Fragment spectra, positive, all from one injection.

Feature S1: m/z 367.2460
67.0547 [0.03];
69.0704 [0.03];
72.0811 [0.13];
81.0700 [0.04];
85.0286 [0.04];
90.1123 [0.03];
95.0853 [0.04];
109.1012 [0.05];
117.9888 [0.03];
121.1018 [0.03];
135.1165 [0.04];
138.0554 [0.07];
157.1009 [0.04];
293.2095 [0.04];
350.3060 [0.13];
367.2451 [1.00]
Tentative composition C19H36NaO5+. This ion alone may not settle the call. RT = 5.6 min

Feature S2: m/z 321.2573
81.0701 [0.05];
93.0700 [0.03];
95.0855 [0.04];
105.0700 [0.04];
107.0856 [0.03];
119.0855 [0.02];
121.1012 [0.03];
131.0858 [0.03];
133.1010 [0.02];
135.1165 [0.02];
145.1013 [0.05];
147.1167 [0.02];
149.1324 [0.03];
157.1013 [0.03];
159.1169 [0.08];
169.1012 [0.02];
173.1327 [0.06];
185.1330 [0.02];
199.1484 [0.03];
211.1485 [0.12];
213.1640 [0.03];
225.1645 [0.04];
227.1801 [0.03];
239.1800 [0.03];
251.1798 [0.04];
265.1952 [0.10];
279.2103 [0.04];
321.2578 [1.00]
Tentative composition C24H33+. This scan alone may not settle the call. (p = 0.85). RT = 5.6 min.
Fragment ions: 81.0701 C6H9+; 93.0700 C7H9+; 95.0855 C7H11+; 105.0700 C8H9+; 107.0856 C8H11+; 119.0855 C9H11+; 121.1012 C9H13+; 131.0858 C10H11+; 133.1010 C10H13+; 135.1165 C10H15+; 145.1013 C11H13+; 147.1167 C11H15+; 149.1324 C11H17+; 157.1013 C12H13+; 159.1169 C12H15+; 169.1012 C13H13+; 173.1327 C13H17+; 185.1330 C14H17+; 199.1484 C15H19+; 211.1485 C16H19+; 213.1640 C16H21+; 225.1645 C17H21+; 227.1801 C17H23+; 239.1800 C18H23+; 251.1798 C19H23+; 265.1952 C20H25+; 279.2103 C21H27+; 321.2578 C24H33+ precursor
Candidates for C24H36O2 [M+H-2H2O]+, with the chance of each: CC12CCC(O)CC1=CC(O)C1C2CCC2(C)C(C3=CCCC3)CCC12 (0.26); CC#CC(C)(O)C1CCC2C3CC=C4CC(O)CCC4(C)C3CCC21C (0.05); CC12CCC(C3=CCCC3)CC1=CC(O)C1C2CCC2(C)C(O)CCC12 (0.05); C=CCC1(O)CC2C3CC=C4CC(O)CCC4(C)C3CCC2(C)C1=CC (0.03); none of these (0.61)

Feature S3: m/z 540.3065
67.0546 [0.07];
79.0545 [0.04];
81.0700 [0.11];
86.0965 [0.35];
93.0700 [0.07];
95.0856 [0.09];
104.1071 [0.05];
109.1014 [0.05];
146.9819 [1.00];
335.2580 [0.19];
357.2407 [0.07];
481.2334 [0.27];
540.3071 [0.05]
A weak lead: LPC 18:3, C26H48NO7P, [M+Na]+. (p = 0.64). RT = 5.6 min.
Fragment ions: 67.0546 C5H7+; 79.0545 C6H7+; 81.0700 C6H9+; 86.0965 C5H12N+; 93.0700 C7H9+; 95.0856 C7H11+; 104.1071 C5H14NO+; 109.1014 C8H13+; 146.9819 C2H5NaO4P+; 335.2580 C21H35O3+; 481.2334 C23H39NaO7P+; 540.3071 C26H48NNaO7P+ precursor

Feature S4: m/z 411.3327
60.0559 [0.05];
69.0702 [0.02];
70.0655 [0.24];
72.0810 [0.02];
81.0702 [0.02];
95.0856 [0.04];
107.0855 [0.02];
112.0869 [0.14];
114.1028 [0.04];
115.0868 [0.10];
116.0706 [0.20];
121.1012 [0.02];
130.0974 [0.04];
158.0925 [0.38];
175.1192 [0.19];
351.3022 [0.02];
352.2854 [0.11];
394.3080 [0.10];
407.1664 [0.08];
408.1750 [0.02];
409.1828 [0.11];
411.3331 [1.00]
Likely formula C22H42N4O3 ([M+H]+, ion C22H43N4O3+). Likely class: Carboxylic acids and derivatives. This scan alone may not settle the call. (p = 0.90). RT = 5.6 min.
Fragment ions: 69.0702 C5H9+; 70.0655 C4H8N+; 72.0810 C4H10N+; 81.0702 C6H9+; 95.0856 C7H11+; 107.0855 C8H11+; 112.0869 C5H10N3+; 114.1028 C5H12N3+; 115.0868 C5H11N2O+; 116.0706 C5H10NO2+; 121.1012 C9H13+; 130.0974 C5H12N3O+; 158.0925 C6H12N3O2+; 175.1192 C6H15N4O2+; 351.3022 C21H39N2O2+; 352.2854 C21H38NO3+; 394.3080 C22H40N3O3+; 411.3331 C22H43N4O3+ precursor

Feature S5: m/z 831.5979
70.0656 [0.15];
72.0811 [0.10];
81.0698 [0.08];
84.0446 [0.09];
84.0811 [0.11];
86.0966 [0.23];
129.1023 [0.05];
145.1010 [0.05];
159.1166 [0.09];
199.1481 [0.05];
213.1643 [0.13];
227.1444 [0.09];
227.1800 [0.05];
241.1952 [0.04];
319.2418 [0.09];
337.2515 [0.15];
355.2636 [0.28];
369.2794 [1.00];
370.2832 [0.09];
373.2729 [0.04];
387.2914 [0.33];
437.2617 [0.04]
Small ions: 159.1166 C12H15+, 86.0966 C5H12N+, 84.0811 C5H10N+, 84.0446 C4H6NO+, 81.0698 C6H9+, 72.0811 C4H10N+, 70.0656 C4H8N+. Often a marker: 86.0966 (leucine or isoleucine immonium), 70.0656 (proline immonium); isomers are possible. RT = 5.6 min

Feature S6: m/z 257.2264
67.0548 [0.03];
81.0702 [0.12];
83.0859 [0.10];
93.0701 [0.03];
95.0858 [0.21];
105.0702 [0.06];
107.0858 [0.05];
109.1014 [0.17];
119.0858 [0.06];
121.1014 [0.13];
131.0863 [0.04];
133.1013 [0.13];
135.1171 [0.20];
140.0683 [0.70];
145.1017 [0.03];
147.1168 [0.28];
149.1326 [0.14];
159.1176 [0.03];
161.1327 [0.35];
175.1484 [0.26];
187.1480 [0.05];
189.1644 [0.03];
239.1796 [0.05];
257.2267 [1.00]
The ion is C19H29+. (p = 1.00). RT = 5.6 min.
Fragment ions: 67.0548 C5H7+; 81.0702 C6H9+; 83.0859 C6H11+; 93.0701 C7H9+; 95.0858 C7H11+; 105.0702 C8H9+; 107.0858 C8H11+; 109.1014 C8H13+; 119.0858 C9H11+; 121.1014 C9H13+; 131.0863 C10H11+; 133.1013 C10H13+; 135.1171 C10H15+; 145.1017 C11H13+; 147.1168 C11H15+; 149.1326 C11H17+; 159.1176 C12H15+; 161.1327 C12H17+; 175.1484 C13H19+; 187.1480 C14H19+; 189.1644 C14H21+; 257.2267 C19H29+ precursor
Candidates, with the chance of each: Androstane-3,17-diol, CC12CCC3C(CCC4CC(O)CCC43C)C1CCC2O as [M+H-2H2O]+ (0.16); CC12CCCC1C1CC=C3CC(O)CCC3(C)C1CC2 as [M+H-H2O]+ (0.09); CC12CCCC=C1CCC1C2CCC2(C)C(O)CCC12 as [M+H-H2O]+ (0.09); none of these (0.66)

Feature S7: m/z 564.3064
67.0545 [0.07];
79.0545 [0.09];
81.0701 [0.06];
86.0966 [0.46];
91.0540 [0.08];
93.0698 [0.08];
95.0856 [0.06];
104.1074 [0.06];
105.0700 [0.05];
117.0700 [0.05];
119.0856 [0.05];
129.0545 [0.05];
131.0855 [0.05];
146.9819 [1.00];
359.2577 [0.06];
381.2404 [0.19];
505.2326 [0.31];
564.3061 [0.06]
Likely the lipid LPC 20:5 (C28H48NO7P, [M+Na]+). (p = 0.81). RT = 5.6 min.
Fragment ions: 67.0545 C5H7+; 79.0545 C6H7+; 81.0701 C6H9+; 86.0966 C5H12N+; 91.0540 C7H7+; 93.0698 C7H9+; 95.0856 C7H11+; 104.1074 C5H14NO+; 105.0700 C8H9+; 117.0700 C9H9+; 119.0856 C9H11+; 129.0545 C6H9O3+; 131.0855 C10H11+; 146.9819 C2H5NaO4P+; 359.2577 C23H35O3+; 505.2326 C25H39NaO7P+; 564.3061 C28H48NNaO7P+ precursor

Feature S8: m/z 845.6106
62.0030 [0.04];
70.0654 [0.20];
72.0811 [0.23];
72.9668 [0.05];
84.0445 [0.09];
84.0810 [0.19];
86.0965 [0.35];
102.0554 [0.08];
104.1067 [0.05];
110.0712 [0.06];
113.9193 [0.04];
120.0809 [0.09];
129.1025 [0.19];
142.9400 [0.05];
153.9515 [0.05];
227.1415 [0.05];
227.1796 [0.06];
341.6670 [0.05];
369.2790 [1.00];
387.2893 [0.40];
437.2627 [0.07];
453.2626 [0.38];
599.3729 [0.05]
Small ions: 120.0809 C8H10N+, 110.0712 C5H8N3+, 102.0554 C4H8NO2+, 86.0965 C5H12N+, 84.0810 C5H10N+, 84.0445 C4H6NO+, 72.0811 C4H10N+, 70.0654 C4H8N+. Often a marker: 86.0965 (leucine or isoleucine immonium), 84.0810 (lysine or pipecolate immonium), 70.0654 (proline immonium); isomers are possible. RT = 5.6 min

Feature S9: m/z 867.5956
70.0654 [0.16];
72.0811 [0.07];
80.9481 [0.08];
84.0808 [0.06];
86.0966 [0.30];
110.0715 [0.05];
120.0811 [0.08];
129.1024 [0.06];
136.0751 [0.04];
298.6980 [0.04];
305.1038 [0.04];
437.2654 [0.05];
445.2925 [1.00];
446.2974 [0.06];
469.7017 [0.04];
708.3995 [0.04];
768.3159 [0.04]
Small ions: 120.0811 C8H10N+, 86.0966 C5H12N+, 84.0808 C5H10N+, 72.0811 C4H10N+, 70.0654 C4H8N+. Often a marker: 86.0966 (leucine or isoleucine immonium), 70.0654 (proline immonium); isomers are possible. RT = 5.6 min

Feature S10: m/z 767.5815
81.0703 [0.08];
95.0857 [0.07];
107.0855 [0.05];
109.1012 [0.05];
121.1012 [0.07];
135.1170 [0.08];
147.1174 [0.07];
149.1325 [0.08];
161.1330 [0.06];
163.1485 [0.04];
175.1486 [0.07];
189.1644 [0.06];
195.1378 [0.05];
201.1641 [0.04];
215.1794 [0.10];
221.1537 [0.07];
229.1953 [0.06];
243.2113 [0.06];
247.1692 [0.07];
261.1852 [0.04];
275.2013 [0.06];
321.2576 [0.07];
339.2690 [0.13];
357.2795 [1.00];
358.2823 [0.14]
[M+H]+ of C48H78O7; a weak lead is CC(CCC(=O)OC1CCC2(C)C(CCC3C2CC(O)C2(C)C(C(C)CCC(=O)O)CCC32)C1)C1CCC2C3CCC4CC(O)CCC4(C)C3CC(O)C12C or something close to it. Likely class: Steroids and steroid derivatives. (p = 0.51). RT = 5.7 min.
Fragment ions: 81.0703 C6H9+; 95.0857 C7H11+; 107.0855 C8H11+; 109.1012 C8H13+; 121.1012 C9H13+; 135.1170 C10H15+; 147.1174 C11H15+; 149.1325 C11H17+; 161.1330 C12H17+; 163.1485 C12H19+; 175.1486 C13H19+; 189.1644 C14H21+; 195.1378 C12H19O2+; 201.1641 C15H21+; 215.1794 C16H23+; 221.1537 C14H21O2+; 229.1953 C17H25+; 243.2113 C18H27+; 247.1692 C16H23O2+; 261.1852 C17H25O2+; 275.2013 C18H27O2+; 321.2576 C24H33+; 339.2690 C24H35O+; 357.2795 C24H37O2+

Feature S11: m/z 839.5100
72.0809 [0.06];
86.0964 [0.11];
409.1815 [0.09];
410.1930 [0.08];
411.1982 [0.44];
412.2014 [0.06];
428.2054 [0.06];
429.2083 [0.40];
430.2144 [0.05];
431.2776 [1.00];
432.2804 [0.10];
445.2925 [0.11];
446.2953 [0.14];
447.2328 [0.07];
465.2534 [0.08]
Small ions: 86.0964 C5H12N+, 72.0809 C4H10N+. RT = 5.7 min

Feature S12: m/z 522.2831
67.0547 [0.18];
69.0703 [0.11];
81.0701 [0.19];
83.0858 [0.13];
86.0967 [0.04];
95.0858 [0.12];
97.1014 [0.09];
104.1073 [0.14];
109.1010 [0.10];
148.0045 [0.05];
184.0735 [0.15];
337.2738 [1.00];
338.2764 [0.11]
A weak lead: LPS 18:2, C24H44NO9P, [M+H]+. (p = 0.51). RT = 5.8 min.
Fragment ions: 67.0547 C5H7+; 69.0703 C5H9+; 81.0701 C6H9+; 83.0858 C6H11+; 86.0967 C5H12N+; 95.0858 C7H11+; 97.1014 C7H13+; 104.1073 C5H14NO+; 109.1010 C8H13+; 184.0735 C5H15NO4P+; 337.2738 C21H37O3+

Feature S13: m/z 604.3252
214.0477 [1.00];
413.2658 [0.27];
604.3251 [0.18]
Likely formula C34H47NO7 ([M+Na]+, ion C34H47NNaO7+). This scan alone may not settle the call. (p = 0.77). RT = 5.8 min.
Fragment ions: 214.0477 C10H9NNaO3+; 413.2658 C24H38NaO4+; 604.3251 C34H47NNaO7+ precursor
Candidates for C34H47NO7 [M+Na]+, with the chance of each: CC(CCC(=O)O)C1CCC2C3C(O)CC4CC(OC(=O)CC5C(=O)Nc6ccccc65)CCC4(C)C3CC(O)C12C (in silico) (0.12); none of these (0.88)

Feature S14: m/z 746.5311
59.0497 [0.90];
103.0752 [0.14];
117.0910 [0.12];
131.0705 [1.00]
Small ions: 131.0705 C6H11O3+, 117.0910 C6H13O2+, 103.0752 C5H11O2+, 59.0497 C3H7O+. Ranked ion formulas (unconfirmed): C40H77NO9P+ 0.29. RT = 5.8 min

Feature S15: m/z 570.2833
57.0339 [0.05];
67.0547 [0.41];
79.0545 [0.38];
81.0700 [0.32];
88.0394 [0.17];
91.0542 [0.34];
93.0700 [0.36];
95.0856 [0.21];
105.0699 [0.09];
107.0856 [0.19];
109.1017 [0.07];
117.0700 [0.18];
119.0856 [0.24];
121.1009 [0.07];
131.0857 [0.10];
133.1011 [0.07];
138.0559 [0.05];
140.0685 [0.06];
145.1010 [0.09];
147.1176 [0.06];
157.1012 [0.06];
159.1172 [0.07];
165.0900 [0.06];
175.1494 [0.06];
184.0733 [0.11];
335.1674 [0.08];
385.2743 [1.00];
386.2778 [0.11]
Likely the lipid LPS 22:6 (C28H44NO9P, [M+H]+). (p = 0.86). RT = 5.8 min.
Fragment ions: 57.0339 C3H5O+; 67.0547 C5H7+; 79.0545 C6H7+; 81.0700 C6H9+; 88.0394 C3H6NO2+; 91.0542 C7H7+; 93.0700 C7H9+; 95.0856 C7H11+; 105.0699 C8H9+; 107.0856 C8H11+; 109.1017 C8H13+; 117.0700 C9H9+; 119.0856 C9H11+; 121.1009 C9H13+; 131.0857 C10H11+; 133.1011 C10H13+; 138.0559 C7H8NO2+; 145.1010 C11H13+; 147.1176 C11H15+; 157.1012 C12H13+; 159.1172 C12H15+; 184.0733 C5H15NO4P+; 385.2743 C25H37O3+

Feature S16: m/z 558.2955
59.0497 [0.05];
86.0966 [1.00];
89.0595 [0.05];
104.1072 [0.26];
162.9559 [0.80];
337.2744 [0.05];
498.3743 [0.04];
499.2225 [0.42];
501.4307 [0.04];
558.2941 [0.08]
Likely formula C26H50NO7P ([M+K]+, ion C26H50KNO7P+). (p = 0.74). RT = 5.9 min.
Fragment ions: 59.0497 C3H7O+; 86.0966 C5H12N+; 104.1072 C5H14NO+; 162.9559 C2H5KO4P+; 337.2744 C21H37O3+; 499.2225 C23H41KO7P+; 558.2941 C26H50KNO7P+ precursor

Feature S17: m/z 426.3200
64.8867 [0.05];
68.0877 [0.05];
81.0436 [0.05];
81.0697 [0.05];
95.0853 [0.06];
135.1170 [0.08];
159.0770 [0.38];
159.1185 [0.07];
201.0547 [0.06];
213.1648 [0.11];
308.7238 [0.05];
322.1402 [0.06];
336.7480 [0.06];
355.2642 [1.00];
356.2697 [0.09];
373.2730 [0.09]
[M+NH4]+ of C24H40O5; a weak lead is cholic acid, CC(CCC(=O)O)C1CCC2C3C(O)CC4CC(O)CCC4(C)C3CC(O)C12C or something close to it. Likely class: Steroids and steroid derivatives. (p = 0.56). RT = 5.9 min.
Fragment ions: 81.0697 C6H9+; 95.0853 C7H11+; 135.1170 C10H15+; 213.1648 C16H21+; 355.2642 C24H35O2+; 373.2730 C24H37O3+

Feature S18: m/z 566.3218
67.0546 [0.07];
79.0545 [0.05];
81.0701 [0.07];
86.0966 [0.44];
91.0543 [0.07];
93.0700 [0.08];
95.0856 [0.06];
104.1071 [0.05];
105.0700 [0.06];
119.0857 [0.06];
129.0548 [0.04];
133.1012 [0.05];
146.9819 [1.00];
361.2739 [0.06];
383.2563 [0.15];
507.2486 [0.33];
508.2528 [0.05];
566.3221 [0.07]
Likely formula C28H50NO7P ([M+Na]+, ion C28H50NNaO7P+). Likely class: Glycerophospholipids. (p = 0.98). RT = 5.9 min.
Fragment ions: 67.0546 C5H7+; 79.0545 C6H7+; 81.0701 C6H9+; 86.0966 C5H12N+; 91.0543 C7H7+; 93.0700 C7H9+; 95.0856 C7H11+; 104.1071 C5H14NO+; 105.0700 C8H9+; 119.0857 C9H11+; 129.0548 C6H9O3+; 133.1012 C10H13+; 146.9819 C2H5NaO4P+; 361.2739 C23H37O3+; 507.2486 C25H41NaO7P+; 566.3221 C28H50NNaO7P+ precursor

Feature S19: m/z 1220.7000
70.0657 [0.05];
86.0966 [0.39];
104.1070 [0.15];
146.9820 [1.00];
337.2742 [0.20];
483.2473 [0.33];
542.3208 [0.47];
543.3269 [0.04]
Small ions: 104.1070 C5H14NO+, 86.0966 C5H12N+, 70.0657 C4H8N+. Often a marker: 104.1070 (choline), 86.0966 (leucine or isoleucine immonium); isomers are possible. RT = 5.9 min

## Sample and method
Species: Mus musculus
Acquired on: Q Exactive
Material: jejunum
Method: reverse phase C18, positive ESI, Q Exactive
Extract: methanol-water (1:1)
Study: ABX 3D Mouse Plates 1-16
Tags: 3DMouse
